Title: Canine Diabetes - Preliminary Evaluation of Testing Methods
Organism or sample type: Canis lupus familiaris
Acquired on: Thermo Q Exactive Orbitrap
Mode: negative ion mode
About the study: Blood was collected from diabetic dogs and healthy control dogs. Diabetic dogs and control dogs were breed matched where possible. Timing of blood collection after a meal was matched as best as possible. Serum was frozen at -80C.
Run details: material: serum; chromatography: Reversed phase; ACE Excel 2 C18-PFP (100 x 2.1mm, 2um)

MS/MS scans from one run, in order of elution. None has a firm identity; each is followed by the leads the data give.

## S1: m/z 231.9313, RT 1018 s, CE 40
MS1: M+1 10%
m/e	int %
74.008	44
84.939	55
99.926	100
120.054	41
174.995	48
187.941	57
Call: Likely inorganic or metal-containing ion. A better scan would help confirm this.

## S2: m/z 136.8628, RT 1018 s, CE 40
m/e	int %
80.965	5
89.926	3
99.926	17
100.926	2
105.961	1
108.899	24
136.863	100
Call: Likely inorganic or metal-containing ion. The spectrum may be mixed.

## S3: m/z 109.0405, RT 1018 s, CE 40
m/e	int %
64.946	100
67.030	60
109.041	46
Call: Best ion formula, uncertain: C5H5N2O-. A better scan would help confirm this. The spectrum may be mixed.

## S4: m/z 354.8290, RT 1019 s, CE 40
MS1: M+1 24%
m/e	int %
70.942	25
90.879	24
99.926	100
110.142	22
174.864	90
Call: Likely inorganic or metal-containing ion.

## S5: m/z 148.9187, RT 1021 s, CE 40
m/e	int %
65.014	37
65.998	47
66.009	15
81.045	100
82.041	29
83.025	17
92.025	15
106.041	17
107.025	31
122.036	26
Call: Likely inorganic or metal-containing ion. A better scan would help confirm this.

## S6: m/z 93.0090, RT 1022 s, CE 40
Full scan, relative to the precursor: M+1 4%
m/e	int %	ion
50.003	3
64.006	4
65.014	100	C3HN2- (CO lost)
65.998	30	C3NO- (HCN lost)
66.009	10
66.017	6
93.009	62	precursor
Call: Best ion formula, uncertain: C4HN2O-. Another ion of the same compound would help confirm this.

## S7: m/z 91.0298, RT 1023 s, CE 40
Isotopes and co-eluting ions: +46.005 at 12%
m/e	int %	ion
50.003	24	C3N- (C2H3N lost)
64.006	7	C3N2-•
64.019	9	C4H2N- (HCN lost)
65.014	44	C3HN2- (C2H2 lost)
91.030	100	precursor
Call: Best ion formula, uncertain: C5H3N2-.
Possible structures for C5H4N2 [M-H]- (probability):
- Pyrrole-2-carbonitrile, N#Cc1ccc[nH]1 0.10
- cyclopropane-1,1-dicarbonitrile, N#CC1(C#N)CC1 0.04
- 2-ethylidenepropanedinitrile, CC=C(C#N)C#N 0.04
- other 0.82

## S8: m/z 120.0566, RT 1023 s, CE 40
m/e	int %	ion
50.003	32	C3N- (C3H6N2 lost)
65.014	100	C3HN2- (C3H5N lost)
65.998	60
66.009	12
77.014	64	C4HN2- (C2H5N lost)
92.014	19
92.025	55	C4H2N3- (C2H4 lost)
93.009	63
93.033	13	C4H3N3-•
120.057	93	precursor
Call: C6H6N3-; most likely C6H7N3 as [M-H]-. No structure assigned. The spectrum may be mixed.

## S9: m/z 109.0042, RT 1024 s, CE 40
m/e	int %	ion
58.029	4
65.014	57	C3HN2- (CO2 lost)
65.998	100	C3NO- (HNCO lost)
67.001	10
67.030	64
68.014	13
81.045	5
82.030	18
92.025	47
109.004	28	precursor
Call: Best ion formula, uncertain: C4HN2O2-. The spectrum may be mixed.

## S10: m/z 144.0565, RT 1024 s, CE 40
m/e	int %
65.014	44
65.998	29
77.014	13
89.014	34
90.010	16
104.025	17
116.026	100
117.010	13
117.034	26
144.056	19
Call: Losses from the precursor: C2H4 to 116.026. The spectrum may be mixed.

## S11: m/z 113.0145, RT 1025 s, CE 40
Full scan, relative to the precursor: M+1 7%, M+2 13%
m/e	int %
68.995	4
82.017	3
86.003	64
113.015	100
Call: Best ion formula, uncertain: C7HN2-.

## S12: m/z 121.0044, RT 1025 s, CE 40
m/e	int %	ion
50.003	19	C3N- (C2HNO2 lost)
65.014	71	C3HN2- (C2O2 lost)
65.998	100	C3NO- (C2HNO lost)
66.009	20
77.014	40	C4HN2- (CO2 lost)
92.025	26
93.010	27	C4HN2O- (CO lost)
93.021	20
106.005	32
121.005	20	precursor
Call: C5HN2O2-; most likely C5H2N2O2 as [M-H]-. No structure assigned. The spectrum may be mixed.

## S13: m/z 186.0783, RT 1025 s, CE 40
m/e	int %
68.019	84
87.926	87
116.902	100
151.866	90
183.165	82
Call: Ion formula C9H8N5-; adduct and structure open. A better scan would help confirm this. Some main peaks are unassigned, so the spectrum may be mixed. The spectrum may be mixed.

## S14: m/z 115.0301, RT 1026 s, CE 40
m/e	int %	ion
64.006	3
64.019	16
65.014	32	C3HN2- (C4H2 lost)
73.040	19
74.003	2
80.957	2
88.007	11
88.019	15
89.014	100
115.030	58	precursor
Call: C7H3N2-; most likely C7H4N2 as [M-H]-. No structure assigned.

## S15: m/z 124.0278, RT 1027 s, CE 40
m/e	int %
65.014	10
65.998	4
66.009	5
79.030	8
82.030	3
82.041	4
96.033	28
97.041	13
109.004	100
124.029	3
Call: Unknown. The spectrum may be mixed.
